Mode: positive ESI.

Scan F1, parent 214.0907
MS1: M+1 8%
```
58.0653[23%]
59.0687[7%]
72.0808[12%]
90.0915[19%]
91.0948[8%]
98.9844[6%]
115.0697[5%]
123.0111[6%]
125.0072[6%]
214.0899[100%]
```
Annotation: Small ions: 90.0915 C4H12NO+, 72.0808 C4H10N+, 58.0653 C3H8N+. Retention 15.1 min. Collision energy 53.

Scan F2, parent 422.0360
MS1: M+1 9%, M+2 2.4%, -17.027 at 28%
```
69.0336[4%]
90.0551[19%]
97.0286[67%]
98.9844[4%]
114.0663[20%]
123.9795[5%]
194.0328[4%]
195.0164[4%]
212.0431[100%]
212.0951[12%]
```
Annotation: Tentative composition C9H18N3O12P2+. Retention 15.3 min. Collision energy 53.
Peaks: 212.0431 C4H11N3O5P+; 123.9795 CH3NO4P+; 114.0663 C4H8N3O+; 97.0286 C5H5O2+; 90.0551 C3H8NO2+

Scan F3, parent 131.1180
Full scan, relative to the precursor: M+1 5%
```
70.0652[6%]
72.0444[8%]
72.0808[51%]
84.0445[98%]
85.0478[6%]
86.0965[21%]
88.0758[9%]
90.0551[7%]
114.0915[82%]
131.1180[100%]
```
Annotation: Tentatively N-acetylputrescine, CC(=O)NCCCCN (C6H14N2O, [M+H]+). Retention 15.4 min. Collision energy 53.
Peaks: 131.1180 precursor; 114.0915 C6H12NO+ loss of NH3; 88.0758 C4H10NO+ loss of C2H5N; 86.0965 C5H12N+ loss of CH3NO; 72.0808 C4H10N+ loss of C2H5NO; 72.0444 C3H6NO+ loss of C3H9N; 70.0652 C4H8N+ loss of C2H7NO
Ranked candidates for C6H14N2O [M+H]+: N-acetylputrescine, CC(=O)NCCCCN, p=0.61; none of these, p=0.39

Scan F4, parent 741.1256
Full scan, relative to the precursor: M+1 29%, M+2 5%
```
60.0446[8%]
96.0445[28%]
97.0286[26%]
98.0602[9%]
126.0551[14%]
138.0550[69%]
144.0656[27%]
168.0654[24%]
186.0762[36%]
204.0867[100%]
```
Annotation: Small ions: 168.0654 C8H10NO3+, 144.0656 C6H10NO3+, 138.0550 C7H8NO2+, 126.0551 C6H8NO2+, 98.0602 C5H8NO+, 97.0286 C5H5O2+, 96.0445 C5H6NO+, 60.0446 C2H6NO+. Candidate ion formulas, none certain: C29H29N2O21+ 0.40. Retention 15.3 min. Collision energy 53.

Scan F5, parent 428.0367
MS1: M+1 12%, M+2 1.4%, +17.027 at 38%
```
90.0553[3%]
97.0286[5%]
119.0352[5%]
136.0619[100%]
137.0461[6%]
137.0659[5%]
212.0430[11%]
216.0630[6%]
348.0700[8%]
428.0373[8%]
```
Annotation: Tentatively Adenosine 5'-diphosphate, Nc1ncnc2c1ncn2C1OC(COP(=O)(O)OP(=O)(O)O)C(O)C1O (C10H15N5O10P2, [M+H]+). Retention 15.3 min. Collision energy 53.
Peaks: 428.0373 precursor; 348.0700 C10H15N5O7P+ loss of HPO3; 212.0430 C4H11N3O5P+; 137.0461 C5H5N4O+; 136.0619 C5H6N5+; 119.0352 C5H3N4+; 97.0286 C5H5O2+
Ranked candidates for C10H15N5O10P2 [M+H]+: Adenosine 5'-diphosphate, Nc1ncnc2c1ncn2C1OC(COP(=O)(O)OP(=O)(O)O)C(O)C1O, p=0.54; Adenosine 3',5'-diphosphate, Nc1ncnc2c1ncn2C1OC(COP(=O)(O)O)C(OP(=O)(O)O)C1O, p=0.05; none of these, p=0.41

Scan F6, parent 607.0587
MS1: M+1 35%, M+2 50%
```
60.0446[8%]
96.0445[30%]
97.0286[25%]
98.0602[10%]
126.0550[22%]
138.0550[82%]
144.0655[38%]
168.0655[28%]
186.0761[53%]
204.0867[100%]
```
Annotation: Small ions: 168.0655 C8H10NO3+, 144.0655 C6H10NO3+, 138.0550 C7H8NO2+, 126.0550 C6H8NO2+, 98.0602 C5H8NO+, 97.0286 C5H5O2+, 96.0445 C5H6NO+, 60.0446 C2H6NO+. Candidate ion formulas, none certain: C26H15N4O14+ 0.15. Retention 15.3 min. Collision energy 53.

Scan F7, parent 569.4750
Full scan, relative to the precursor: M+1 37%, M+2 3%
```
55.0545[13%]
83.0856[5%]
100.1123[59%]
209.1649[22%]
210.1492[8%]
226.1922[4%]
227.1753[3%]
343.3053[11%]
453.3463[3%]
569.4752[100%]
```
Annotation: Small ions: 100.1123 C6H14N+, 83.0856 C6H11+, 55.0545 C4H7+. Retention 15.4 min. Collision energy 53.

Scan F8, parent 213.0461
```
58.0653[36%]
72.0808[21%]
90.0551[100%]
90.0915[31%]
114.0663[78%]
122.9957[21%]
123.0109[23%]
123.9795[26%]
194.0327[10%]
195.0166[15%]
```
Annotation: Small ions: 114.0663 C4H8N3O+, 58.0653 C3H8N+. The spectrum may be mixed. Retention 15.2 min. Collision energy 53.

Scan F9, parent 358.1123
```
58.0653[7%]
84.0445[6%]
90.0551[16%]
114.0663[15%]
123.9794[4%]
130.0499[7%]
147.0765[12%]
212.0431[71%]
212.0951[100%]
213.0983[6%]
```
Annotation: Small ions: 147.0765 C5H11N2O3+, 130.0499 C5H8NO3+, 114.0663 C4H8N3O+, 90.0551 C3H8NO2+, 84.0445 C4H6NO+, 58.0653 C3H8N+. Candidate ion formulas, none certain: C14H17N5NaO5+ 0.12. The spectrum may be mixed. Retention 15.1 min. Collision energy 53.

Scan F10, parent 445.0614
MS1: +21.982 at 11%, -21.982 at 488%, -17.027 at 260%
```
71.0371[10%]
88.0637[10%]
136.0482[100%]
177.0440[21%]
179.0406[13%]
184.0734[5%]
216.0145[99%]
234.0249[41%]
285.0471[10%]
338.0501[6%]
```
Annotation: Tentative composition C8H20N6NaO10P2+. Class: Carboxylic acids and derivatives. Retention 15.3 min. Collision energy 53.
Peaks: 136.0482 C4H7N3NaO+
Ranked candidates for C4H10N3O5P [2M+Na]+: Phosphocreatine, CN(CC(=O)O)C(=N)NP(=O)(O)O, p=0.30; none of these, p=0.70

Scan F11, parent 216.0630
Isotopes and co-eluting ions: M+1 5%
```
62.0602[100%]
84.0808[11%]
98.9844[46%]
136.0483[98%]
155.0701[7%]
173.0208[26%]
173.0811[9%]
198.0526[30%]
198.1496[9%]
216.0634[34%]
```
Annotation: Likely glycerol-3-phosphoethanolamine, NCCOP(=O)(O)OCC(O)CO (C5H14NO6P, [M+H]+). Retention 15.2 min. Collision energy 53.
Peaks: 216.0634 precursor; 198.0526 C5H13NO5P+ loss of H2O; 173.0208 C3H10O6P+ loss of C2H5N; 98.9844 H4O4P+ loss of C5H11NO2; 84.0808 C5H10N+ loss of H5O6P; 62.0602 C2H8NO+ loss of C3H7O5P
Ranked candidates for C5H14NO6P [M+H]+: glycerol-3-phosphoethanolamine, NCCOP(=O)(O)OCC(O)CO, p=0.85; none of these, p=0.15

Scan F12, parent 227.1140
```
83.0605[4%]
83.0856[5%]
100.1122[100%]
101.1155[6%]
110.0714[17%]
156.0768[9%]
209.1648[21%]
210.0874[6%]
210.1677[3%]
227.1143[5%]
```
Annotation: Likely Carnosine, NCCC(=O)NC(Cc1cnc[nH]1)C(=O)O (C9H14N4O3, [M+H]+). Class: Peptidomimetics. The spectrum may be mixed. Retention 15.2 min. Collision energy 53.
Peaks: 227.1143 precursor; 210.0874 C9H12N3O3+ loss of NH3; 156.0768 C6H10N3O2+ from *NC(Cc1cnc[nH]1)C(=O)O; 110.0714 C5H8N3+ histidine immonium; 100.1122 C6H14N+ loss of C3HN3O3; 83.0856 C6H11+ loss of C3H4N4O3; 83.0605 C4H7N2+ from *Cc1cnc[nH]1
Ranked candidates for C9H14N4O3 [M+H]+: Carnosine, NCCC(=O)NC(Cc1cnc[nH]1)C(=O)O, p=0.87; Alanylhistidine, CC(N)C(=O)NC(Cc1cnc[nH]1)C(=O)O, p=0.03; none of these, p=0.10

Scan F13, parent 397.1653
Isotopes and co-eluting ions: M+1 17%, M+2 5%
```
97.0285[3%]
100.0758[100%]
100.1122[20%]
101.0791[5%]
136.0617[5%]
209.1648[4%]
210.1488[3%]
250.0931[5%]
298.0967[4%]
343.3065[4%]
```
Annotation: Likely CC(=O)NCCC[S+](C)CC1OC(n2cnc3c(N)ncnc32)C(O)C1O (C16H25N6O4S, [M]+). Class: 5'-deoxyribonucleosides. Retention 15.2 min. Collision energy 53.
Peaks: 298.0967 C11H16N5O3S+ loss of C5H9NO; 250.0931 C10H12N5O3+ from *CC1OC(n2cnc3c(N)ncnc32)C(O)C1O; 209.1648 C12H21N2O+ loss of C4H4N4O3S; 136.0617 C5H6N5+ protonated adenine; 100.1122 C6H14N+; 100.0758 C5H10NO+ from *CCCNC(C)=O
Ranked candidates for C16H25N6O4S [M]+: CC(=O)NCCC[S+](C)CC1OC(n2cnc3c(N)ncnc32)C(O)C1O, p=0.74; none of these, p=0.26

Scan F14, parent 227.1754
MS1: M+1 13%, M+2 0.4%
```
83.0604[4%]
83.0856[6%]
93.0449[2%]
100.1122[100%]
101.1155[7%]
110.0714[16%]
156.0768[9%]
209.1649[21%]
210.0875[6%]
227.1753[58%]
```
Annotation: Likely formula C12H22N2O2 ([M+H]+, ion C12H23N2O2+). Retention 15.2 min. Collision energy 53.
Peaks: 227.1753 precursor; 209.1649 C12H21N2O+ loss of H2O; 100.1122 C6H14N+ loss of C6H9NO2; 83.0856 C6H11+ loss of C6H12N2O2
Ranked candidates for C12H22N2O2 [M+H]+: 1,8-diazacyclotetradecane-2,7-dione, O=C1CCCCC(=O)NCCCCCCN1, p=0.43; none of these, p=0.57

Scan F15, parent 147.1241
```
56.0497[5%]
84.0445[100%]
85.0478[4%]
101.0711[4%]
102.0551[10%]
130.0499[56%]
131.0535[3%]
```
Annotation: No confident match or formula. The spectrum may be mixed. Retention 15.2 min. Collision energy 53.

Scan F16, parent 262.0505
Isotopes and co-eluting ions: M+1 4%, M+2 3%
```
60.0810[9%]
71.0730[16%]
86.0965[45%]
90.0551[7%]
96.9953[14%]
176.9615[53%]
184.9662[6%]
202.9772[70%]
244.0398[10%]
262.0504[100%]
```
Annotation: Neutral losses: H2O to 244.0398, C3H9N to 202.9772. Small ions: 90.0551 C3H8NO2+, 60.0810 C3H10N+. Candidate ion formulas, none certain: C6H17NO6PS+ 0.18; C11H13NNaO3S+ 0.10. Retention 15.2 min. Collision energy 53.

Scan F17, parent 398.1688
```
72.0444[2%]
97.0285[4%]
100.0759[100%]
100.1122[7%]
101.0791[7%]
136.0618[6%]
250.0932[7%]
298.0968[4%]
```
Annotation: Likely formula C16H25N6O4S ([M]+, ion C16H25N6O4S+). Class: 5'-deoxyribonucleosides. What was isolated is the M+1 isotope of that ion. The spectrum may be mixed. Retention 15.3 min. Collision energy 53.

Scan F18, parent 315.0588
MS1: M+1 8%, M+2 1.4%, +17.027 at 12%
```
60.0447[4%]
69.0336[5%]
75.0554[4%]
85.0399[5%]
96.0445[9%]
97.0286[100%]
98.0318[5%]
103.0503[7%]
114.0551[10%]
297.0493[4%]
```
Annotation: Tentatively Phosphoribosyl-N-formylglycineamide, O=CNCC(=O)NC1OC(COP(=O)(O)O)C(O)C1O (C8H15N2O9P, [M+H]+). Retention 15.3 min. Collision energy 53.
Peaks: 114.0551 C5H8NO2+; 103.0503 C3H7N2O2+; 97.0286 C5H5O2+; 96.0445 C5H6NO+; 85.0399 C3H5N2O+; 69.0336 C4H5O+
Ranked candidates for C8H15N2O9P [M+H]+: Phosphoribosyl-N-formylglycineamide, O=CNCC(=O)NC1OC(COP(=O)(O)O)C(O)C1O, p=0.54; O=CNCC(=O)NC1OCC(O)C(O)C1OP(=O)(O)O, p=0.04; NC(=O)CN(C=O)C1OC(CO)C(O)C1OP(=O)(O)O, p=0.04; none of these, p=0.38

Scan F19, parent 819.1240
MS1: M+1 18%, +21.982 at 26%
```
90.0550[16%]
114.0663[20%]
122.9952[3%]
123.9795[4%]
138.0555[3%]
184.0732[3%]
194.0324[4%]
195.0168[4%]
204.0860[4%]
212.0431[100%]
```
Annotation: Small ions: 114.0663 C4H8N3O+, 90.0550 C3H8NO2+. Retention 15.2 min. Collision energy 53.

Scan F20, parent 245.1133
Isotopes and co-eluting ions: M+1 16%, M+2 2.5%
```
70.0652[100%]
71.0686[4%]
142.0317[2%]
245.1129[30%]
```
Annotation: [M+H]+ of C10H16N2O5; a weak lead is Prolylglutamic acid, O=C(O)CCC(NC(=O)C1CCCN1)C(=O)O or something close to it. Class: Carboxylic acids and derivatives. Retention 15.4 min. Collision energy 53.
Peaks: 245.1129 precursor; 70.0652 C4H8N+ loss of C6H9NO5
Ranked candidates for C10H16N2O5 [M+H]+: Prolylglutamic acid, O=C(O)CCC(NC(=O)C1CCCN1)C(=O)O, p=0.51; none of these, p=0.49

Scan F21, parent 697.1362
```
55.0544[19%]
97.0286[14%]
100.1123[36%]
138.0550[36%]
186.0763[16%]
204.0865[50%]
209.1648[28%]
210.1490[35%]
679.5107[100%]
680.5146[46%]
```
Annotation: Small ions: 138.0550 C7H8NO2+, 100.1123 C6H14N+, 97.0286 C5H5O2+, 55.0544 C4H7+. The spectrum may be mixed. Retention 15.2 min. Collision energy 53.

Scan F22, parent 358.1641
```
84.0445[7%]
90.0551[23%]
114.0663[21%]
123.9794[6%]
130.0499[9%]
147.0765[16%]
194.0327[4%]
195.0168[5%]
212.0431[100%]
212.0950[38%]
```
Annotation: Small ions: 147.0765 C5H11N2O3+, 130.0499 C5H8NO3+, 114.0663 C4H8N3O+, 90.0551 C3H8NO2+, 84.0445 C4H6NO+. The spectrum may be mixed. Retention 15.2 min. Collision energy 53.

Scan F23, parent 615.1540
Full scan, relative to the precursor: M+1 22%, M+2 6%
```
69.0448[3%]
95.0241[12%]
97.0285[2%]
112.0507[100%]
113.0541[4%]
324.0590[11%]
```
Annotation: Likely CMP-N-acetyl-beta-neuraminate, CC(=O)NC1C(O)CC(OP(=O)(O)OCC2OC(n3ccc(N)nc3=O)C(O)C2O)(C(=O)O)OC1C(O)C(O)CO (C20H31N4O16P, [M+H]+). Class: Pyrimidine nucleotides. Retention 15.3 min. Collision energy 53.
Peaks: 324.0590 C9H15N3O8P+ from *OP(=O)(O)OCC1OC(n2ccc(N)nc2=O)C(O)C1O; 112.0507 C4H6N3O+ from *n1ccc(N)nc1=O; 95.0241 C4H3N2O+
Ranked candidates for C20H31N4O16P [M+H]+: CMP-N-acetyl-beta-neuraminate, CC(=O)NC1C(O)CC(OP(=O)(O)OCC2OC(n3ccc(N)nc3=O)C(O)C2O)(C(=O)O)OC1C(O)C(O)CO, p=0.79; none of these, p=0.21

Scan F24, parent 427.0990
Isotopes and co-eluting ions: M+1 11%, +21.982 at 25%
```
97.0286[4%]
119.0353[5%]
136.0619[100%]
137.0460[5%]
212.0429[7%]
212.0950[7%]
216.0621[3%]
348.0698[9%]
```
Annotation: Small ions: 137.0460 C5H5N4O+, 136.0619 C5H6N5+, 119.0353 C5H3N4+. Often a marker: 136.0619 (protonated adenine); isomers are possible. Retention 15.4 min. Collision energy 53.

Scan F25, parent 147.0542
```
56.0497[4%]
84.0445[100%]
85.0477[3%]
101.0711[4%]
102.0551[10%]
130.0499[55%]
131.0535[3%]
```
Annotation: Small ions: 130.0499 C5H8NO3+, 102.0551 C4H8NO2+, 84.0445 C4H6NO+. Often a marker: 84.0445 (glutamate or glutamine fragment); isomers are possible. The spectrum may be mixed. Retention 15.1 min. Collision energy 53.

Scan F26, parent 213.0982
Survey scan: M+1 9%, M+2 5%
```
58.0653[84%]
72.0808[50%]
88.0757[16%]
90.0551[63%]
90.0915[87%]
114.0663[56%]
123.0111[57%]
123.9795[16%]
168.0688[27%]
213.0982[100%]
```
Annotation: Ion formula C7H18NO4S+; adduct and structure open. Class: Organic sulfonic acids and derivatives. What was isolated is the M+1 isotope of that ion. Retention 15.1 min. Collision energy 53.

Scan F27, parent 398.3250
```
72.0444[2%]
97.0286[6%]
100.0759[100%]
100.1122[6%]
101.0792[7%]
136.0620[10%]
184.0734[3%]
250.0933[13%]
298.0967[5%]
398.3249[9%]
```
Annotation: Small ions: 136.0620 C5H6N5+, 100.1122 C6H14N+, 100.0759 C5H10NO+, 97.0286 C5H5O2+. The spectrum may be mixed. Retention 15.4 min. Collision energy 53.

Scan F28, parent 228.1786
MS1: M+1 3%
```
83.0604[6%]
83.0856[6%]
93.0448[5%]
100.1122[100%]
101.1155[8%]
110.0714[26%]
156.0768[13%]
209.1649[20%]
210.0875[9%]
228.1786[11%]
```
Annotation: Likely formula C12H22N2O2 ([M+H]+, ion C12H23N2O2+). What was isolated is the M+1 isotope of that ion. Retention 15.3 min. Collision energy 53.

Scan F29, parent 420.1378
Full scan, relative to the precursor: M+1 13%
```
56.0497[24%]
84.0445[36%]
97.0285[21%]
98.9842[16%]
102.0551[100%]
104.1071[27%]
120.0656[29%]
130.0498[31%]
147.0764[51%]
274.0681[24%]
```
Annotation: Small ions: 147.0764 C5H11N2O3+, 130.0498 C5H8NO3+, 120.0656 C4H10NO3+, 104.1071 C5H14NO+, 102.0551 C4H8NO2+, 97.0285 C5H5O2+, 84.0445 C4H6NO+, 56.0497 C3H6N+. Often a marker: 104.1071 (choline), 84.0445 (glutamate or glutamine fragment); isomers are possible. Retention 15.1 min. Collision energy 53.

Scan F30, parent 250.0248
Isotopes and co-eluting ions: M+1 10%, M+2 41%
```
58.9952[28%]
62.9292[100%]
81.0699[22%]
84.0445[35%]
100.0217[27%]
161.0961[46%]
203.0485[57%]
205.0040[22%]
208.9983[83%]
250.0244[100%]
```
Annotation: Neutral losses: CH3NO to 205.0040. Small ions: 84.0445 C4H6NO+. Often a marker: 84.0445 (glutamate or glutamine fragment); isomers are possible. Retention 15.1 min. Collision energy 53.

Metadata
Mass spectrometer: Thermo Q Exactive Orbitrap
Sample metadata: method: MS/MS positive mode; run type: pooled QC; chromatography: HILIC; SeQuant ZIC-pHILIC (150 x 4.2 mm, 5 um); material: Cultured cells
Data set: Chemoresistant Cancer Cell Lines are Characterized by Migratory, Amino Acid Metabolism, Protein Catabolism and IFN1 Signalling Perturbations
Repository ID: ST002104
